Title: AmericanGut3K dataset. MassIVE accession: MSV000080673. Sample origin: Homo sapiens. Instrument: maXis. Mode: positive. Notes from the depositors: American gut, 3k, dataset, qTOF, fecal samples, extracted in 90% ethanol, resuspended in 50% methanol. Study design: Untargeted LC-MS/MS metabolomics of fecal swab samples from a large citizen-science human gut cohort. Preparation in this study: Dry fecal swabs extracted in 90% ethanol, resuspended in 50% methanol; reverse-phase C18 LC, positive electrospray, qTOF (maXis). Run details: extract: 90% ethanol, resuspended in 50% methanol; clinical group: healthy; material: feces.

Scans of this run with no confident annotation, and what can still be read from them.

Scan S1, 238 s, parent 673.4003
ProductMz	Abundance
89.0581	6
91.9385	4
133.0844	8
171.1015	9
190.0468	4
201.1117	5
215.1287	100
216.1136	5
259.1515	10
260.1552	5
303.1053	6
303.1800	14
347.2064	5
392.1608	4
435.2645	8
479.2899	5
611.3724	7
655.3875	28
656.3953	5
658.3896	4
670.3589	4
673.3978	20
C31H61O15+; most likely C31H60O15 as [M+H]+. No structure assigned. (p = 0.90).
Chance of each structure for C31H60O15 [M+H]+: O=C(O)CCCCCCCC(=O)OCCOCCOCCOCCOCCOCCOCCOCCOCCOCCOCCO (in silico): 22%; not listed: 78%
Assigned peaks: 673.3978: C31H61O15+ precursor; 655.3875: C31H59O14+; 347.2064: C17H31O7+; 303.1800: C15H27O6+; 303.1053: C13H19O8+; 215.1287: C11H19O4+; 201.1117: C10H17O4+; 171.1015: C9H15O3+

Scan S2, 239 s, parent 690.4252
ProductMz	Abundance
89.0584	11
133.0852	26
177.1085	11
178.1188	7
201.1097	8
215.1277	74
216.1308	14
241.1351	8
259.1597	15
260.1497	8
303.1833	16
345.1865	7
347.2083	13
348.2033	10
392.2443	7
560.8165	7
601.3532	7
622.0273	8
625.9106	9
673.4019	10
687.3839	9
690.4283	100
Ion formula C31H64NO15+; adduct and structure open. A better scan would help confirm this. (p = 0.93).
Assigned peaks: 690.4283: C31H64NO15+ precursor; 673.4019: C31H61O15+; 601.3532: C31H53O11+; 347.2083: C20H29NO4+•; 303.1833: C18H25NO3+•; 260.1497: C12H22NO5+; 215.1277: C11H19O4+; 133.0852: C6H13O3+

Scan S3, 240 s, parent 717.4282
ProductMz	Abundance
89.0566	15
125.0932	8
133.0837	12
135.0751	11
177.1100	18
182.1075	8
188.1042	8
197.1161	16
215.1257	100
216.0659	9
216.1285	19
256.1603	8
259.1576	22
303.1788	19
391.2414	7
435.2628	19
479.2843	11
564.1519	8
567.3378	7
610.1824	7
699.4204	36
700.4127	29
Ion formula C33H65O16+; adduct and structure open. A better scan would help confirm this.

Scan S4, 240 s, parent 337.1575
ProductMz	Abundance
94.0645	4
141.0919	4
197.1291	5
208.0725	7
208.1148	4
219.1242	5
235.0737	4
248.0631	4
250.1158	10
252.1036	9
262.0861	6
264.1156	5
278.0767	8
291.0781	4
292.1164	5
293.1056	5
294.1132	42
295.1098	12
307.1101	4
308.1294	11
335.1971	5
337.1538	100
Precursor loses C3H6 to 295.1098. Low-mass fragments fit 94.0645 C6H8N+. No formula scored well. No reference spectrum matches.

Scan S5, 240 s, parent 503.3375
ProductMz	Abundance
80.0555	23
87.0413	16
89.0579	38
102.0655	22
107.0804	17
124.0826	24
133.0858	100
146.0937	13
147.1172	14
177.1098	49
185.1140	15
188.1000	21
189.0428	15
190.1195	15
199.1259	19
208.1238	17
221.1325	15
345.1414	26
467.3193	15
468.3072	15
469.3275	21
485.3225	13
Tentative composition C30H47O6+. A better scan would help confirm this.

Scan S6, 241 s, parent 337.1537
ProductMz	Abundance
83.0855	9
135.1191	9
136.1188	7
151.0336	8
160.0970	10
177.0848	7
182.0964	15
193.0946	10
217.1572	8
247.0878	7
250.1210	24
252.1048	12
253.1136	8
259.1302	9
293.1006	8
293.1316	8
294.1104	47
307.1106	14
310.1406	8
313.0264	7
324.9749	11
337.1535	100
Tentative composition C20H21N2O3+. A better scan would help confirm this.

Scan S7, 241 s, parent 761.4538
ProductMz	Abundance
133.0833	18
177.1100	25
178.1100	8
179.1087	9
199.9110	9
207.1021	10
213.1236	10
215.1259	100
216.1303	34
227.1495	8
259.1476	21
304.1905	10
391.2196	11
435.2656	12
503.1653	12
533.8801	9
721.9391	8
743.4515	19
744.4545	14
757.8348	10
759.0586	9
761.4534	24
Ion formula C35H69O17+; adduct and structure open. A better scan would help confirm this.

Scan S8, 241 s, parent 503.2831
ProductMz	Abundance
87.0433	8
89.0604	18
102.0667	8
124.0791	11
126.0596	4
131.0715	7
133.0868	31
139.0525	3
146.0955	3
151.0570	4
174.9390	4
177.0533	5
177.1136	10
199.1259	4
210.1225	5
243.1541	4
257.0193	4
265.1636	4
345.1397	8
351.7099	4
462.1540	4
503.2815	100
Tentative composition C23H44NaO10+. This ion alone may not settle the call.

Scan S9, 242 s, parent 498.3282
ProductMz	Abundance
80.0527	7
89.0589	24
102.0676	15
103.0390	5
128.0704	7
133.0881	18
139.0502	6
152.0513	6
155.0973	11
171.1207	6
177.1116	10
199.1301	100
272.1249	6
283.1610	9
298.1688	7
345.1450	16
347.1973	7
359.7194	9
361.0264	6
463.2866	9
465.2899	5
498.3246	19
Tentative composition C23H48NO10+. A better scan would help confirm this. Some main peaks are unassigned, so the spectrum may be mixed.

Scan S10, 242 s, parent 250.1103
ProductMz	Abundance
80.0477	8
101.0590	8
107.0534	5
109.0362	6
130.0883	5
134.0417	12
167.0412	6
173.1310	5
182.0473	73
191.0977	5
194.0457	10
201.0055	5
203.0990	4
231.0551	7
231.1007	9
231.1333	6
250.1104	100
Tentative composition C11H16N5S+. A better scan would help confirm this.

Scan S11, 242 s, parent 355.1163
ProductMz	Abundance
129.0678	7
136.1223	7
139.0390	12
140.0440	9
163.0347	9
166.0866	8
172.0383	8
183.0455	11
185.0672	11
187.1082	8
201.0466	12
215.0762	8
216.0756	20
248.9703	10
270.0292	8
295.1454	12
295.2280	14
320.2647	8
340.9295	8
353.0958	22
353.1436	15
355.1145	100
Tentative composition C20H19O6+. A better scan would help confirm this.

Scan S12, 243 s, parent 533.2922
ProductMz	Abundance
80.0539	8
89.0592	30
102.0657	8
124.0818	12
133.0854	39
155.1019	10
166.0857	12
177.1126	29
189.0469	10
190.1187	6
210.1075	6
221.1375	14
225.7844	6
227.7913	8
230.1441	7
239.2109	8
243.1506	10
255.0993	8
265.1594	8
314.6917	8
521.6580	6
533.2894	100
Low-mass fragments fit 102.0657 C3H8N3O+, 89.0592 C4H9O2+. Often a marker: 89.0592 (polyethylene glycol unit); isomers are possible. No formula scored well. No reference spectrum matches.

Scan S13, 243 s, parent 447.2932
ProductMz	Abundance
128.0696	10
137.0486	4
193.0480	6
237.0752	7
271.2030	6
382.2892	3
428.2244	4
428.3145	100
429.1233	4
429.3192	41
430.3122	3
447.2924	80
Tentative composition C21H44NaO8+. This ion alone may not settle the call. Some main peaks are unassigned, so the spectrum may be mixed.

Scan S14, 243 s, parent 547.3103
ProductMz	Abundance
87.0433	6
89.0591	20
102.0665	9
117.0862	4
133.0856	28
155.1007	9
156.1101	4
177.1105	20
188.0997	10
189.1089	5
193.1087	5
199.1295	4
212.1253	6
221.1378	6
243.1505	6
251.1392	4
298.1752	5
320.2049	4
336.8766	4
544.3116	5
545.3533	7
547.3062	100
Tentative composition C27H47O11+.

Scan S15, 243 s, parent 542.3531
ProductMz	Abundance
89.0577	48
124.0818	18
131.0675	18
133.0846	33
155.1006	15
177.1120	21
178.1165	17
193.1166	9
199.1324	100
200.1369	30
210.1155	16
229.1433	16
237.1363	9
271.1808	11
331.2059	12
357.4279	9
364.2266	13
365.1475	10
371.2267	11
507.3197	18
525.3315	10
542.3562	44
Tentative composition C25H52NO11+. A better scan would help confirm this.
